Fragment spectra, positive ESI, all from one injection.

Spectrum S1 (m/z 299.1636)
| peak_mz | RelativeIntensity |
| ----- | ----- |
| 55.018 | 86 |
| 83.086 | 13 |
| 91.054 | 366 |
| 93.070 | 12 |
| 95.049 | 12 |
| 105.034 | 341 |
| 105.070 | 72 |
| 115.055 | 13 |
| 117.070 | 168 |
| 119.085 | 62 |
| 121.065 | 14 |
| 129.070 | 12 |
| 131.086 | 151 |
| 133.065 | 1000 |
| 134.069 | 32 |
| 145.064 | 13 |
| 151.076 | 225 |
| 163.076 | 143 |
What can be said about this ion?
C19H23O3+; most likely C19H22O3 as [M+H]+. No structure assigned. Eluted at 218 s.
Peaks: 163.076 C10H11O2+; 151.076 C9H11O2+; 133.065 C9H9O+; 131.086 C10H11+; 119.085 C9H11+; 117.070 C9H9+; 105.070 C8H9+; 105.034 C7H5O+; 91.054 C7H7+; 55.018 C3H3O+

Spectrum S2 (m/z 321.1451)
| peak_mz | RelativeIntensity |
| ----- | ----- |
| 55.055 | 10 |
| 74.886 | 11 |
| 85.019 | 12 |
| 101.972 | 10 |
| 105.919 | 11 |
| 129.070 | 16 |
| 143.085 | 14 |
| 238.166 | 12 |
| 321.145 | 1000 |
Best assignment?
The ion is C19H22NaO3+. Another ion of the same compound would help confirm this. Eluted at 218 s.

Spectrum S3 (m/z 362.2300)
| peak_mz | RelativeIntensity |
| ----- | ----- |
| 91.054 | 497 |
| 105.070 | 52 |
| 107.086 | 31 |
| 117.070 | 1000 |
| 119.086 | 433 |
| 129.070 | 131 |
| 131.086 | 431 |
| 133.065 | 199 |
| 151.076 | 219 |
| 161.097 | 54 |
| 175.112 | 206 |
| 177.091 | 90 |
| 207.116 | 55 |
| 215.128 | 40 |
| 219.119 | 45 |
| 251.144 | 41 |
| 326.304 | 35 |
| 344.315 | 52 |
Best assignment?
By mass alone: 131.086 C10H11+, 129.070 C10H9+, 119.086 C9H11+, 117.070 C9H9+, 105.070 C8H9+, 91.054 C7H7+. Often a marker: 91.054 (benzyl or tropylium); isomers are possible. Tentative formulas, best first: C19H33NNaO4+, score 0.08. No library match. Eluted at 216 s.

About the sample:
Sample origin: Homo sapiens
Acquired on: Q Exactive
Preparation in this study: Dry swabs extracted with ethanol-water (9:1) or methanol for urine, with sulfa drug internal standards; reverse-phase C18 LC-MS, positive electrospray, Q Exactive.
This injection: run type: standard; method: C18 positive ESI, Q Exactive; material: standard mix of compounds
Title: Amerindians UrbanizationGradient
MassIVE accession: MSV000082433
